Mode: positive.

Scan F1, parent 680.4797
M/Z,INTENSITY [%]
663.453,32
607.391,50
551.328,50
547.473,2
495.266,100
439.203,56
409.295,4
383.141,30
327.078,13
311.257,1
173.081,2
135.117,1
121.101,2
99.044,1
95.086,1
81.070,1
Composition C42H67NO4P+; not identified further. Retention time: 12.4 min.

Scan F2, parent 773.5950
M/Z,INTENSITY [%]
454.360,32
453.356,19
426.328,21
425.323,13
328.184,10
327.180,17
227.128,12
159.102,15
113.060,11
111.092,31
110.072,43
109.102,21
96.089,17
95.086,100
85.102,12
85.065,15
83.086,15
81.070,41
Unknown. Retention time: 12.4 min.

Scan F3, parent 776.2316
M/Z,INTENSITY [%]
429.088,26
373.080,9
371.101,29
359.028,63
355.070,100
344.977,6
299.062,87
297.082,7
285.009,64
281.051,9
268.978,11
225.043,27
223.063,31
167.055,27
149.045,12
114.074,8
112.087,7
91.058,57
Likely siloxane background ion. Estimated probability 0.95. Retention time: 12.4 min.

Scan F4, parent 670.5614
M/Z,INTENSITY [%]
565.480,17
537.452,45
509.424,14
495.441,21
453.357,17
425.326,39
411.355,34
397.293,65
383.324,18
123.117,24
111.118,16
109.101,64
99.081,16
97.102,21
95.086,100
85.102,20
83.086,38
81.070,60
Tentative composition C39H76NO7+. Retention time: 12.5 min.
Annotated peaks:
- m/z 537.452 C33H61O5+
- m/z 123.117 C9H15+
- m/z 111.118 C8H15+
- m/z 109.101 C8H13+
- m/z 99.081 C6H11O+
- m/z 97.102 C7H13+
- m/z 95.086 C7H11+
- m/z 85.102 C6H13+
- m/z 83.086 C6H11+
- m/z 81.070 C6H9+

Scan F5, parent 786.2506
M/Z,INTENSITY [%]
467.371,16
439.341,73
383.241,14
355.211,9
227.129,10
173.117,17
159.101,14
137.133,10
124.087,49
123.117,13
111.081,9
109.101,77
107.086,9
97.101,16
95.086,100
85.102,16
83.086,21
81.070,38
No confident match or formula. Retention time: 12.5 min.

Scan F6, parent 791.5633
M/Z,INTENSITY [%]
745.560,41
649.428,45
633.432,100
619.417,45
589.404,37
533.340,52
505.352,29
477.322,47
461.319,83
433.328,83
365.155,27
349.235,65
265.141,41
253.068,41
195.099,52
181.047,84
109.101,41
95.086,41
Mass differences fit CH2O2 to 745.560. Retention time: 12.6 min.

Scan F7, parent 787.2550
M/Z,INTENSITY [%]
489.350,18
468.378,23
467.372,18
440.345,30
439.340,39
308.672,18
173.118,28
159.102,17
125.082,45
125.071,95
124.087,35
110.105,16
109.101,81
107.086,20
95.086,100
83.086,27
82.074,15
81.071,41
No annotation. Retention time: 12.6 min.

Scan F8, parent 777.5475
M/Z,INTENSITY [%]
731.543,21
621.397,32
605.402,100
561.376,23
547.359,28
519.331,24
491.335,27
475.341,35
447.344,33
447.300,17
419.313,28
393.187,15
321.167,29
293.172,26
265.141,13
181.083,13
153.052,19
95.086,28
Tentative composition C43H78NaO10+. Retention time: 12.6 min.

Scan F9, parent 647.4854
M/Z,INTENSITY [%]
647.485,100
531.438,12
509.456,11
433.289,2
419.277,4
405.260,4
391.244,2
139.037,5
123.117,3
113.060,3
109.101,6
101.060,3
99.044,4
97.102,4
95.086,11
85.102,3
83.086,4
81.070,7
Ion C37H68NaO7+, likely [M+Na]+ of C37H68O7; structure open. This ion alone may not settle the call. Estimated probability 0.71. Retention time: 12.7 min.
Annotated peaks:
- m/z 647.485 precursor
- m/z 531.438 C32H60NaO4+
- m/z 139.037 C5H8NaO3+
- m/z 123.117 C9H15+
- m/z 113.060 C6H9O2+
- m/z 109.101 C8H13+
- m/z 101.060 C5H9O2+
- m/z 99.044 C5H7O2+
- m/z 97.102 C7H13+
- m/z 95.086 C7H11+
- m/z 85.102 C6H13+
- m/z 83.086 C6H11+
- m/z 81.070 C6H9+

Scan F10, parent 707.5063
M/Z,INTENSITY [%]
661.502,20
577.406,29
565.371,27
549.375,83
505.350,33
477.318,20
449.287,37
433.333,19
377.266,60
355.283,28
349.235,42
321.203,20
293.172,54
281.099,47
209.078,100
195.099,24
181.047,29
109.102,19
Mass differences fit CH2O2 to 661.502. Retention time: 12.9 min.

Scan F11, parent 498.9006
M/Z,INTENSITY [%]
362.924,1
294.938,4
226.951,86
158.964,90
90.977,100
Probably not a sample metabolite as such: salt cluster ion, C7H3O10F6Na6+. Estimated probability 0.96. Retention time: 12.9 min.

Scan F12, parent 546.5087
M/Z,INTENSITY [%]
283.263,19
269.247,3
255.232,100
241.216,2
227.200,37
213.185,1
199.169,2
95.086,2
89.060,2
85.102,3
Ion C32H68NO5+, likely [M+NH4]+ of C32H64O5; structure open. Estimated probability 0.89. Retention time: 12.9 min.
Annotated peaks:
- m/z 283.263 C18H35O2+
- m/z 255.232 C16H31O2+
- m/z 227.200 C14H27O2+
Candidates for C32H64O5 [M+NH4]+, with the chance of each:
- 2-[2-(2-tetradecoxyethoxy)ethoxy]ethyl dodecanoate, CCCCCCCCCCCCCCOCCOCCOCCOC(=O)CCCCCCCCCCC, p=11%
- CCCCCCCCCCCCCC(=O)OCCOCCOCCOCCCCCCCCCCCC (in silico), p=8%
- CCCCCCCCCCCCCCCCCCCCCCCCCC(=O)OCCOCCOCCO (in silico), p=4%
- not listed, p=77%

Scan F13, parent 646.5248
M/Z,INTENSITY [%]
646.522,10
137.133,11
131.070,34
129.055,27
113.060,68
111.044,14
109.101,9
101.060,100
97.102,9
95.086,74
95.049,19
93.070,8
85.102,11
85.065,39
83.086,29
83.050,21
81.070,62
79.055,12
Ranked ion formulas (unconfirmed): C36H72NO8+ (94% of fragment height). Assuming C36H72NO8+: main product ions: 137.133 C10H17+, 131.070 C6H11O3+, 129.055 C6H9O3+, 113.060 C6H9O2+, 111.044 C6H7O2+, 109.101 C8H13+, 101.060 C5H9O2+, 97.102 C7H13+, 95.086 C7H11+, 95.049 C6H7O+, 93.070 C7H9+, 85.102 C6H13+, 85.065 C5H9O+, 83.086 C6H11+, 83.050 C5H7O+, 81.070 C6H9+, 79.055 C6H7+. Retention time: 12.9 min.

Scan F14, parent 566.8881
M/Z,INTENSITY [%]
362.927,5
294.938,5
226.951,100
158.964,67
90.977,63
Likely inorganic or metal-containing ion. Estimated probability 0.80. Retention time: 12.9 min.

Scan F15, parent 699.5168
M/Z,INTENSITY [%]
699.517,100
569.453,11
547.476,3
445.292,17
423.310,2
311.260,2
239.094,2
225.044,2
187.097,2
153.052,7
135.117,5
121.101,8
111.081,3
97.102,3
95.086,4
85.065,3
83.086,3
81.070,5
No annotation. Retention time: 12.9 min.

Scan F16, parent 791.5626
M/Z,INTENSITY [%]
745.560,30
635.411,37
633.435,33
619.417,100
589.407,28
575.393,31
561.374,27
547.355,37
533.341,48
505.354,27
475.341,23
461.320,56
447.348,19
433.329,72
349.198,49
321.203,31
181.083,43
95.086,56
Mass differences fit CH2O2 to 745.560. Retention time: 12.9 min.

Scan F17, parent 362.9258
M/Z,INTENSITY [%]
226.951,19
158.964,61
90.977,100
Likely inorganic or metal-containing ion. Estimated probability 0.80. Retention time: 13.0 min.

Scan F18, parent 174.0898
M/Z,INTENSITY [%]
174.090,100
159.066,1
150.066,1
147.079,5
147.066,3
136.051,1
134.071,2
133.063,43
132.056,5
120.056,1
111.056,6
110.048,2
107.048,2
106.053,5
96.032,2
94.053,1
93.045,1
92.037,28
Mass differences fit HCN to 147.079. Retention time: 13.0 min.

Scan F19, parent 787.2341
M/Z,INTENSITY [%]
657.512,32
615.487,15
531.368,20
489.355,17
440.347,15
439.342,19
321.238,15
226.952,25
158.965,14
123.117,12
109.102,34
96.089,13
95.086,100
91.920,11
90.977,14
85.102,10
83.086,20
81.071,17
No confident match or formula. Retention time: 13.0 min.

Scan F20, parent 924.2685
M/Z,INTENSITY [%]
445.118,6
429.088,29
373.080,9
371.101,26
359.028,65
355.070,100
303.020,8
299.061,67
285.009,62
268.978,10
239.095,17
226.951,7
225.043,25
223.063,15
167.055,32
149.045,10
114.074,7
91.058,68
Likely siloxane background ion. Estimated probability 0.95. Retention time: 13.0 min.

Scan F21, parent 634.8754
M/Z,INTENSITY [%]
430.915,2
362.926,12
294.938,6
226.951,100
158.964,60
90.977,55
Likely inorganic or metal-containing ion. Estimated probability 0.80. Retention time: 13.0 min.

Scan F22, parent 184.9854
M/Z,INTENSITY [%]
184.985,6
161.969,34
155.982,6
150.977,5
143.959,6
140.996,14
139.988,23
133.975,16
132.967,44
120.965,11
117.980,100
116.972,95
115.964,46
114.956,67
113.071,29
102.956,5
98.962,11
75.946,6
Likely inorganic or metal-containing ion. Estimated probability 0.80. Retention time: 13.0 min.

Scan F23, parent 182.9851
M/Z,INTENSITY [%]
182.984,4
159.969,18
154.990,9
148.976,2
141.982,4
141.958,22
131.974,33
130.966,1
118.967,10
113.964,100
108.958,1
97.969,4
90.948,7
Likely inorganic or metal-containing ion. Estimated probability 0.80. Retention time: 13.0 min.

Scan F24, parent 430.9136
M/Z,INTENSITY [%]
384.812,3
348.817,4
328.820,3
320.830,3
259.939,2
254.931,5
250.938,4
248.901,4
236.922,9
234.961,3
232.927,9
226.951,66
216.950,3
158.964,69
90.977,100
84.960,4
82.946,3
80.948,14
Probably not a sample metabolite as such: salt cluster ion, C6H6O12Na7+. Estimated probability 0.84. Retention time: 13.0 min.

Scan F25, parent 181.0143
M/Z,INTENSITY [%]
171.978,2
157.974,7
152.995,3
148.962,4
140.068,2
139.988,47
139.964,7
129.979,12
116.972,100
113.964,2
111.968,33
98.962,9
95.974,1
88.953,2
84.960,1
Likely inorganic or metal-containing ion. Estimated probability 0.80. Retention time: 13.0 min.

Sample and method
Acquired on: Q Exactive
Method: Q Exactive, positive mode, top5 DDA
Material: standard 7-hydroxy-L-NGG
Run type: standard
Study: Pseudonitzschia Cell Extracts 191228
